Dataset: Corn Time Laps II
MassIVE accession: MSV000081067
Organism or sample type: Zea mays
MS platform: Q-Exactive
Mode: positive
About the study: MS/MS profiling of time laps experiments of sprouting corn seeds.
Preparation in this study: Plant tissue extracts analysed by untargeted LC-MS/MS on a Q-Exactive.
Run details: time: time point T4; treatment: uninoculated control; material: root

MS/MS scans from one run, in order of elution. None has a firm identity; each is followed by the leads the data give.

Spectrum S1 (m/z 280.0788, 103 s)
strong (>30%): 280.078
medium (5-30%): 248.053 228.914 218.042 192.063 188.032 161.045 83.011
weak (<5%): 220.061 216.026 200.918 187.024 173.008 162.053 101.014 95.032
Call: Precursor loses CH4O to 248.053. By mass alone: 173.008 C6H5O6+, 161.045 C6H9O5+.

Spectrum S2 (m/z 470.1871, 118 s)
strong (>30%): 171.065 [C8H11O4+]
medium (5-30%): 157.050 [C7H9O4+] 153.055 [C8H9O3+] 111.044 [C6H7O2+]
weak (<5%): 450.005 430.957 417.694 157.085 [C8H13O3+] 140.068 139.038 83.049 [C5H7O+] 80.040
Call: Ion C18H32NO13+, likely [M+NH4]+ of C18H28O13; structure open. Estimated probability 0.89.

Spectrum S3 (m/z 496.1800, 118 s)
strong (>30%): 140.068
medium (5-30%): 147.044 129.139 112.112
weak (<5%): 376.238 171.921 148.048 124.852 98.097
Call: By mass alone: 129.139 C7H17N2+, 112.112 C7H14N+.
